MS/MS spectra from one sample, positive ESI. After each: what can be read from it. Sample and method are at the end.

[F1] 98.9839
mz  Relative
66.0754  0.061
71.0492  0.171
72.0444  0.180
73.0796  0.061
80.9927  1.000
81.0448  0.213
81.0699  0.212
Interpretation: No confident match or formula. Eluted at 20 s.

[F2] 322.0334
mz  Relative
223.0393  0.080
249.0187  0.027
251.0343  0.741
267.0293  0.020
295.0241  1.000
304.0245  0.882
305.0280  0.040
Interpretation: Ranked ion formulas (unconfirmed): C9H12N3O8S+, score 0.61. The first would be C9H11N3O8S as [M+H]+. Assuming C9H12N3O8S+: peaks explained: 304.0245 C9H10N3O7S+, 295.0241 C8H11N2O8S+, 251.0343 C7H11N2O6S+, 223.0393 C6H11N2O5S+. Losses from the precursor: H2O to 304.0245, HCN to 295.0241. Eluted at 25 s.

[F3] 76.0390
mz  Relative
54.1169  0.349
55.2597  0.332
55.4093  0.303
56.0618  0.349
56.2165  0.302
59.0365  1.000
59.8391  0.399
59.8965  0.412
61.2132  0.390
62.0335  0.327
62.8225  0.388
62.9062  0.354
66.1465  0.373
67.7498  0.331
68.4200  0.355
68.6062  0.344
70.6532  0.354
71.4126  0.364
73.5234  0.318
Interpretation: Ion C2H6NO2+, likely [M+H]+ of C2H5NO2; structure open. Much of the strong signal is not assigned to this ion. Eluted at 27 s.

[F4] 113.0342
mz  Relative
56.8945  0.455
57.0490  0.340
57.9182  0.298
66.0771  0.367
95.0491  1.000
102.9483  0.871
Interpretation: Ion C4H5N2O2+, likely [M+H]+ of C4H4N2O2; structure open. Much of the strong signal is not assigned to this ion. Eluted at 29 s.

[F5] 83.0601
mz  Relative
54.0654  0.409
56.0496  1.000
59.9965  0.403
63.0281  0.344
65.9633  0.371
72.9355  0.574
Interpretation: Ion C4H7N2+, likely [M+H]+ of C4H6N2; structure open. Much of the strong signal is not assigned to this ion. Eluted at 31 s.

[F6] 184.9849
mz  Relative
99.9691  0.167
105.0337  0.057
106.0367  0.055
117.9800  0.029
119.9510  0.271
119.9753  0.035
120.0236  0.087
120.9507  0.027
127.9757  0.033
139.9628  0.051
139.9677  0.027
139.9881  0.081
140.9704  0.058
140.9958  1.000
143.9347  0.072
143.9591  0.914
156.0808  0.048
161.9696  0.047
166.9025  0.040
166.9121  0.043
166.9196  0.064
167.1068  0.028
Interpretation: Reads as inorganic or metal-containing ion. Confidence 0.80. Eluted at 40 s.

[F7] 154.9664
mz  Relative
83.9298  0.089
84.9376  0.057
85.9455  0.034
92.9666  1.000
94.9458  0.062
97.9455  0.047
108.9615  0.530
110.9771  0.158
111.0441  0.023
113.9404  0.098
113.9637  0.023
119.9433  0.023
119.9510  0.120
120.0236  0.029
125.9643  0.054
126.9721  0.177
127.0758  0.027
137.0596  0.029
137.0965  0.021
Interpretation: Reads as inorganic or metal-containing ion. Confidence 0.80. Eluted at 45 s.

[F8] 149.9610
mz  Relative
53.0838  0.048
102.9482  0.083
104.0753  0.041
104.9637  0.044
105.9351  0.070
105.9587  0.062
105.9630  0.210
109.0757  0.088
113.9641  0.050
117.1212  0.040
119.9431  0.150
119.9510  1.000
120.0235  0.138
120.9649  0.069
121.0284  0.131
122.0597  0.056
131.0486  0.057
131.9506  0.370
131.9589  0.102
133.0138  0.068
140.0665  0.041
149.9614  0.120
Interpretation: Reads as inorganic or metal-containing ion. Confidence 0.80. Eluted at 52 s.

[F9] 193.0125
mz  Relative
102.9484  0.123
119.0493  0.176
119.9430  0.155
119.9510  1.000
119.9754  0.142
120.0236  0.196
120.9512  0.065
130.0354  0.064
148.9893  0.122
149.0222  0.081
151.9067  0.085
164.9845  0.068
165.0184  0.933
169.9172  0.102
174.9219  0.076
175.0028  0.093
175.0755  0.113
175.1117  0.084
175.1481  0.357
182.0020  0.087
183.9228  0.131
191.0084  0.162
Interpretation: Ion C9H5O5+, likely [M+H]+ of C9H4O5; structure open. Much of the strong signal is not assigned to this ion. Eluted at 57 s.

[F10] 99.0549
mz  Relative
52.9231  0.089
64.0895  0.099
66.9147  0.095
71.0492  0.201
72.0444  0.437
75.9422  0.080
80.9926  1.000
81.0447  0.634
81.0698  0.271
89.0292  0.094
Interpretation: Ion C4H7N2O+, likely [M+H]+ of C4H6N2O; structure open. Eluted at 58 s.

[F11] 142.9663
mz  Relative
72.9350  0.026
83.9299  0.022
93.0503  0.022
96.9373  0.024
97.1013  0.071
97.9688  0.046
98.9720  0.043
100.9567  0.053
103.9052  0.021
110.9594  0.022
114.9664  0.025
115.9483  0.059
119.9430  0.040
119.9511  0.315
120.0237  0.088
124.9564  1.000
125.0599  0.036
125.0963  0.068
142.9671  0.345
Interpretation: Reads as inorganic or metal-containing ion. Confidence 0.80. Eluted at 60 s.

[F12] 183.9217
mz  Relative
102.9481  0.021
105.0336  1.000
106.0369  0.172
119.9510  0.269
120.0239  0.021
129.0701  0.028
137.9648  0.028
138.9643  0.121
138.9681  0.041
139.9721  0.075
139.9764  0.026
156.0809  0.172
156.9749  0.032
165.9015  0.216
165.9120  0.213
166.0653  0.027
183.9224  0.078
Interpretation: Losses from the precursor: H2O to 165.9120. Eluted at 83 s.

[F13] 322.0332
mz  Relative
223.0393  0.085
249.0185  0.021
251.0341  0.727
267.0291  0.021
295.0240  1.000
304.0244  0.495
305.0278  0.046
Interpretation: Ranked ion formulas (unconfirmed): C9H12N3O8S+, score 0.66. The first would be C9H11N3O8S as [M+H]+. Assuming C9H12N3O8S+: peaks explained: 304.0244 C9H10N3O7S+, 295.0240 C8H11N2O8S+, 251.0341 C7H11N2O6S+, 223.0393 C6H11N2O5S+. Losses from the precursor: H2O to 304.0244, HCN to 295.0240. Eluted at 88 s.

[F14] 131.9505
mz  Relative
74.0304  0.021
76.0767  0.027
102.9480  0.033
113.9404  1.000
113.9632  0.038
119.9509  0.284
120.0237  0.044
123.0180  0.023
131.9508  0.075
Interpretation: Reads as inorganic or metal-containing ion. Confidence 0.80. Eluted at 98 s.

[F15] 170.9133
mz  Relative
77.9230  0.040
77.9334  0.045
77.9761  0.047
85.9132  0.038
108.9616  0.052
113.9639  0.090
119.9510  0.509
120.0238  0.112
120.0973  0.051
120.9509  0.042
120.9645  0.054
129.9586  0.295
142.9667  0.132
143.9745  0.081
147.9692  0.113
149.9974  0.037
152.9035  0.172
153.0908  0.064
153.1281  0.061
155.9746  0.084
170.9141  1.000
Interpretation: Reads as inorganic or metal-containing ion. Confidence 0.80. Eluted at 102 s.

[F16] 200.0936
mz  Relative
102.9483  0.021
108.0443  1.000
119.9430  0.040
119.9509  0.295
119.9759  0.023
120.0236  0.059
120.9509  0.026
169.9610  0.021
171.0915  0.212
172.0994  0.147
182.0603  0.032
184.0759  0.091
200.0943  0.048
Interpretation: Losses from the precursor: CO to 172.0994. Eluted at 105 s.

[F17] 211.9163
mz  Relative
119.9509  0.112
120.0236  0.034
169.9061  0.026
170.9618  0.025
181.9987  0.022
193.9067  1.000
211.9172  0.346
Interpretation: Reads as inorganic or metal-containing ion. Confidence 0.80. Eluted at 108 s.

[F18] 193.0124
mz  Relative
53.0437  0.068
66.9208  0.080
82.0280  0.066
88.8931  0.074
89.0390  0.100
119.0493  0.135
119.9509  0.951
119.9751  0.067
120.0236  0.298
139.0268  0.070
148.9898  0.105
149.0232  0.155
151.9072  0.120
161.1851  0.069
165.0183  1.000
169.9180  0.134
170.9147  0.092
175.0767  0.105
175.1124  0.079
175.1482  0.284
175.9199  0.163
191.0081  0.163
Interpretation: Ion C9H5O5+, likely [M+H]+ of C9H4O5; structure open. Much of the strong signal is not assigned to this ion. Eluted at 118 s.

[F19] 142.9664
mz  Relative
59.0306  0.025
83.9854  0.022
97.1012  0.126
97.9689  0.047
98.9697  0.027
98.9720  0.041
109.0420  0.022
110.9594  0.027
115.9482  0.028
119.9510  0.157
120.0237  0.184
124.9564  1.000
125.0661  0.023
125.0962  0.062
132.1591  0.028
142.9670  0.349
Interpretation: Reads as inorganic or metal-containing ion. Confidence 0.80. Eluted at 125 s.

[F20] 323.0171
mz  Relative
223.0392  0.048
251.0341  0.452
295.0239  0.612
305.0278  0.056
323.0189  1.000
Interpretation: Ranked ion formulas (unconfirmed): C9H11N2O9S+, score 0.25; C11H8N4O6P+, score 0.10. Losses from the precursor: CO to 295.0239. Eluted at 150 s.

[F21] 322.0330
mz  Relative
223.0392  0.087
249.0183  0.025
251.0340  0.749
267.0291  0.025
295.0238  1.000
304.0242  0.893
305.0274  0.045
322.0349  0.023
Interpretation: Ranked ion formulas (unconfirmed): C9H12N3O8S+, score 0.62. The first would be C9H11N3O8S as [M+H]+. Assuming C9H12N3O8S+: assigned ions: 304.0242 C9H10N3O7S+, 295.0238 C8H11N2O8S+, 251.0340 C7H11N2O6S+, 223.0392 C6H11N2O5S+. Losses from the precursor: H2O to 304.0242, HCN to 295.0238. Eluted at 150 s.

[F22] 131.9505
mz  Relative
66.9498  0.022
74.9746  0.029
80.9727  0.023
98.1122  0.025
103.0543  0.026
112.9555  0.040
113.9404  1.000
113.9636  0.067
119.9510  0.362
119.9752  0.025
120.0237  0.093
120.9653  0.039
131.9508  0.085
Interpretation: Reads as inorganic or metal-containing ion. Confidence 0.80. Eluted at 162 s.

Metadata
Source given for the study: environmental samples
Mass spectrometer: LTQ Orbitrap Velos Pro
Study design: Stream water from hydraulic-fracturing-impacted and unimpacted streams was amended with the biocide DBNPA and incubated in microcosms. The study looks for DBNPA degradation products and brominated by-products over time in biotic and abiotic microcosms.
Run details: material: stream water; setting: Laurel stream; treatment: DBNPA biocide; microcosm type: biotic; time: day 21; health: hydraulic fracturing impacted
Study: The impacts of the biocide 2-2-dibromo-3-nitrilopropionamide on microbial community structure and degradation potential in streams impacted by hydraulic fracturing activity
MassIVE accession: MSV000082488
